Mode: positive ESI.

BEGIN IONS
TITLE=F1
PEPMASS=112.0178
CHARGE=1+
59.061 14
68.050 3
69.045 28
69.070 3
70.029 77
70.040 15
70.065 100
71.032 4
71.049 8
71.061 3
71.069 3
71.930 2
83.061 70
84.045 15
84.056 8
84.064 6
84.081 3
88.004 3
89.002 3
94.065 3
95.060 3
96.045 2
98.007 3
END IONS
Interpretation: Not annotated. It comes off at 345 s.

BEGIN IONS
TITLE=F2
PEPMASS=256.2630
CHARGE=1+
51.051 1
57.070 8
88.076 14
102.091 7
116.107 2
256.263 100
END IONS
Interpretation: Tentatively Palmitamide, CCCCCCCCCCCCCCCC(N)=O or a related isomer (C16H33NO, [M+H]+). It comes off at 166 s.
Candidates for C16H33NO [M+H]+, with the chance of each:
  Palmitamide, CCCCCCCCCCCCCCCC(N)=O, p=48%
  4-Dodecylmorpholine, CCCCCCCCCCCCN1CCOCC1, p=23%
  4-(9,9-dimethyldecyl)morpholine, CC(C)(C)CCCCCCCCN1CCOCC1, p=3%
  not listed, p=26%
Fragment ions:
  256.263 C16H34NO+ precursor
  116.107 C6H14NO+ (loss of C10H20)
  102.091 C5H12NO+ (loss of C11H22)
  88.076 C4H10NO+ (loss of C12H24)
  57.070 C4H9+ (loss of C12H25NO)

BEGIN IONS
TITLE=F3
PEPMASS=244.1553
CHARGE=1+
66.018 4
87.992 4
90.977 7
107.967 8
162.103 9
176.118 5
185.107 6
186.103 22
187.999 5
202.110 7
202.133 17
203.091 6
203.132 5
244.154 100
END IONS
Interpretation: Tentative composition C13H18N5+. This ion alone may not settle the call. It comes off at 349 s.
Fragment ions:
  244.154 C13H18N5+ precursor
  202.133 C12H16N3+ (loss of CH2N2)
  186.103 C11H12N3+ (loss of C2H6N2)
  185.107 C12H13N2+ (loss of CH5N3)
  176.118 C10H14N3+ (loss of C3H4N2)
  162.103 C9H12N3+ (loss of C4H6N2)

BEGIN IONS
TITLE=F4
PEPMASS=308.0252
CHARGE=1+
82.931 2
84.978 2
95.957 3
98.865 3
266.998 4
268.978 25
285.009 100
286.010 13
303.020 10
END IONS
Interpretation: Likely siloxane background ion. It comes off at 178 s.

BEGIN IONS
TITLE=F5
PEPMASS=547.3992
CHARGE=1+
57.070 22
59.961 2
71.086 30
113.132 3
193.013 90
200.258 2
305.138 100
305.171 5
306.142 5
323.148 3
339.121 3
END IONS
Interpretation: C33H55O6+; most likely C33H54O6 as [M+H]+. No structure assigned. Class: Benzene and substituted derivatives. It comes off at 220 s.
Candidates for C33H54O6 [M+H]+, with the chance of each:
  Tris(2-ethylhexyl)trimellitate, CCCCC(CC)COC(=O)c1ccc(C(=O)OCC(CC)CCCC)c(C(=O)OCC(CC)CCCC)c1, p=30%
  tris(6-methylheptyl) benzene-1,2,4-tricarboxylate, CC(C)CCCCCOC(=O)c1ccc(C(=O)OCCCCCC(C)C)c(C(=O)OCCCCCC(C)C)c1, p=12%
  trioctyl benzene-1,2,4-tricarboxylate, CCCCCCCCOC(=O)c1ccc(C(=O)OCCCCCCCC)c(C(=O)OCCCCCCCC)c1, p=11%
  tris(2-ethylhexyl) benzene-1,2,3-tricarboxylate, CCCCC(CC)COC(=O)c1cccc(C(=O)OCC(CC)CCCC)c1C(=O)OCC(CC)CCCC, p=4%
  tris(6-methylheptyl) benzene-1,2,3-tricarboxylate, CC(C)CCCCCOC(=O)c1cccc(C(=O)OCCCCCC(C)C)c1C(=O)OCCCCCC(C)C, p=4%
  not listed, p=39%
Fragment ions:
  305.138 C17H21O5+
  193.013 C9H5O5+
  71.086 C5H11+
  57.070 C4H9+

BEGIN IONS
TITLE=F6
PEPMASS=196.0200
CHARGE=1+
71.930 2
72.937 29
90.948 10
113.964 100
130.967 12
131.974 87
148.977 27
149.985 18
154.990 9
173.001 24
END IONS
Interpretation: Likely inorganic or metal-containing ion. It comes off at 211 s.

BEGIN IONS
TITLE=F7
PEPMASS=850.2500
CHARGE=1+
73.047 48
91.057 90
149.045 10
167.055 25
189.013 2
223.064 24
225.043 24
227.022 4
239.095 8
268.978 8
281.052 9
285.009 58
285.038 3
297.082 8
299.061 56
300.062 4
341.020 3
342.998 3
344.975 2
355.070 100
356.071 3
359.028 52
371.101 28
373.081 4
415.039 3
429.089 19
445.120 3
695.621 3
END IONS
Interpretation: Likely siloxane background ion. It comes off at 201 s.

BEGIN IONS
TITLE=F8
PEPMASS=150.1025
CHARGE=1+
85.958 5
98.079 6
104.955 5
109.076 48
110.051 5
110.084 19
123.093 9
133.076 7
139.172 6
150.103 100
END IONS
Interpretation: Composition C8H12N3+; not identified further. This scan alone may not settle the call. It comes off at 324 s.
Fragment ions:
  150.103 C8H12N3+ precursor
  133.076 C8H9N2+ (loss of NH3)
  123.093 C7H11N2+ (loss of HCN)
  109.076 C6H9N2+ (loss of C2H3N)

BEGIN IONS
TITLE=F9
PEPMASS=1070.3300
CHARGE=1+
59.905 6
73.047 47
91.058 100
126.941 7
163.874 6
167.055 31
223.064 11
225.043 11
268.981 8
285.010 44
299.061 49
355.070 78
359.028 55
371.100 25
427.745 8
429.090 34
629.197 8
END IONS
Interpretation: Likely siloxane background ion. It comes off at 302 s.

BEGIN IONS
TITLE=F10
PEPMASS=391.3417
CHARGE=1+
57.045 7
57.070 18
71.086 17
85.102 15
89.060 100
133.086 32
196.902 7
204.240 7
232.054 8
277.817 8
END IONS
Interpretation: Tentatively 2-[2-[2-(2-tetradecoxyethoxy)ethoxy]ethoxy]ethanol, CCCCCCCCCCCCCCOCCOCCOCCOCCO or a related isomer (C22H46O5, [M+H]+). It comes off at 169 s.
Candidates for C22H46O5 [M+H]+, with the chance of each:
  2-[2-[2-(2-tetradecoxyethoxy)ethoxy]ethoxy]ethanol, CCCCCCCCCCCCCCOCCOCCOCCOCCO, p=39%
  not listed, p=61%
Fragment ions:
  85.102 C6H13+
  71.086 C5H11+
  57.070 C4H9+

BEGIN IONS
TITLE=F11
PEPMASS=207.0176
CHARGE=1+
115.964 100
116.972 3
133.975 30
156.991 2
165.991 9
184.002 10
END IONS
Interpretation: Likely inorganic or metal-containing ion. This scan alone may not settle the call. It comes off at 268 s.

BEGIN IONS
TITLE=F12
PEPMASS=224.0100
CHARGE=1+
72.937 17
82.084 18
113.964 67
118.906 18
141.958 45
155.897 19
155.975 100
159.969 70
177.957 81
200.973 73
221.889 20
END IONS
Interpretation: Likely inorganic or metal-containing ion. It comes off at 164 s.

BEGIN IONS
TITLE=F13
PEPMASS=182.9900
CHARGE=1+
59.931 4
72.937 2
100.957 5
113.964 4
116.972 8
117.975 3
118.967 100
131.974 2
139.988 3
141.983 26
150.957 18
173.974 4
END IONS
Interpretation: Likely inorganic or metal-containing ion. It comes off at 293 s.

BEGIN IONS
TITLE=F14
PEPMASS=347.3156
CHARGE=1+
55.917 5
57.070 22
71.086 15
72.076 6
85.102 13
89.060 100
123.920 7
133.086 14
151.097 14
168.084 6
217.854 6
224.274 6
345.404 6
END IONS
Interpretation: Tentatively 2-[2-(2-tetradecoxyethoxy)ethoxy]ethanol, CCCCCCCCCCCCCCOCCOCCOCCO or a related isomer (C20H42O4, [M+H]+). Class: Organooxygen compounds. It comes off at 169 s.
Candidates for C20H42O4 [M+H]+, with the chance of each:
  2-[2-(2-tetradecoxyethoxy)ethoxy]ethanol, CCCCCCCCCCCCCCOCCOCCOCCO, p=40%
  not listed, p=60%
Fragment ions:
  151.097 C6H15O4+ (loss of C14H28)
  85.102 C6H13+
  71.086 C5H11+
  57.070 C4H9+

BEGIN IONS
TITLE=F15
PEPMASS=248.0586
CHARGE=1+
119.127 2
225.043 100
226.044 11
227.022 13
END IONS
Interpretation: Likely siloxane background ion. It comes off at 252 s.

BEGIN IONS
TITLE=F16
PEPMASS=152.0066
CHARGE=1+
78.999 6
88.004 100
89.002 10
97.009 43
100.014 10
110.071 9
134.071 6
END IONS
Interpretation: Unassigned. It comes off at 306 s.

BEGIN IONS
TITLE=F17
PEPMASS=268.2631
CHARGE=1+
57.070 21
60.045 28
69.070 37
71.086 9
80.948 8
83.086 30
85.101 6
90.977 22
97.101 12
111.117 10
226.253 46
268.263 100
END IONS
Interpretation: C17H34NO+; most likely C17H33NO as [M+H]+. No structure assigned. It comes off at 347 s.
Candidates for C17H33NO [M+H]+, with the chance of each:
  N-[(E)-pentadec-2-enyl]acetamide, CCCCCCCCCCCCC=CCNC(C)=O, p=26%
  not listed, p=74%
Fragment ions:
  268.263 C17H34NO+ precursor
  226.253 C15H32N+ (loss of C2H2O)
  111.117 C8H15+ (loss of C9H19NO)
  97.101 C7H13+ (loss of C10H21NO)
  85.101 C6H13+ (loss of C11H21NO)
  83.086 C6H11+ (loss of C11H23NO)
  71.086 C5H11+ (loss of C12H23NO)
  69.070 C5H9+ (loss of C12H25NO)
  60.045 C2H6NO+
  57.070 C4H9+

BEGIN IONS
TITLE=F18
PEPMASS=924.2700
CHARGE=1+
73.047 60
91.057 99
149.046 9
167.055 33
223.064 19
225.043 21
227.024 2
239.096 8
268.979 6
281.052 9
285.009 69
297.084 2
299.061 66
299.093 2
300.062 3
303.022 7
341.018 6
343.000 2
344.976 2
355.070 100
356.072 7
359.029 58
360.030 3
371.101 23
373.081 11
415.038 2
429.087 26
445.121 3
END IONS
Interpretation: Likely siloxane background ion. It comes off at 222 s.

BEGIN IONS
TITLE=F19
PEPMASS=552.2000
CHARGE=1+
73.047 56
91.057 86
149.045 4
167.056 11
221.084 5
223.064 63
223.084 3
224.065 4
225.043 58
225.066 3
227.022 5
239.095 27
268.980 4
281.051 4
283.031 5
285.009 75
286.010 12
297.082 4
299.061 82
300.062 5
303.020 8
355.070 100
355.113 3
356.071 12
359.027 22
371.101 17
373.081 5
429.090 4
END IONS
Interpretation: Likely siloxane background ion. It comes off at 184 s.

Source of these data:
Instrument: Q Exactive
Run type: blank
Method: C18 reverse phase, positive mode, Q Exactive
Title: ONR Primary - Stool
MassIVE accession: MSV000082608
